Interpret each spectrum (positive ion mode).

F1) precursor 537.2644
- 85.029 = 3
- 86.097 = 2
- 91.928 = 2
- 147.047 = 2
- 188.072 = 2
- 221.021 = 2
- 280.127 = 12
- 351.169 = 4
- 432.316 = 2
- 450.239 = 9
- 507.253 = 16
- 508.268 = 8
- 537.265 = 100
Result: Neutral losses: CH2O to 507.253. By mass alone: 86.097 C5H12N+, 85.029 C4H5O2+. Observed at 1.1 min.

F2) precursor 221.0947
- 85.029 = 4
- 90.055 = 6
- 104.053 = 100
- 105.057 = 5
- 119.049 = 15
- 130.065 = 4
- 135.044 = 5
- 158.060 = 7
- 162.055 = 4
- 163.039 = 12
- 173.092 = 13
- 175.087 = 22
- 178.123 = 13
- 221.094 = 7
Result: Ranked ion formulas (unconfirmed): C8H17N2O3S+ 0.45. Neutral losses: CH4S to 173.092. By mass alone: 90.055 C3H8NO2+. Observed at 0.5 min.

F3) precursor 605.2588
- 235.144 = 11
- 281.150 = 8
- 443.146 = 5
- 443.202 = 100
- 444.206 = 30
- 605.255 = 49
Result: Ranked ion formulas (unconfirmed): C23H47N2O12P2+ 0.09. Observed at 0.7 min.

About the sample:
Species: Zea mays
Instrument: Q-Exactive
Preparation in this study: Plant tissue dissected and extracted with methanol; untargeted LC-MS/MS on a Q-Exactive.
Extract: methanol
Material: corn plant tissue
Treatment: untreated control
Data set: Corn-Bacillus Interaction V
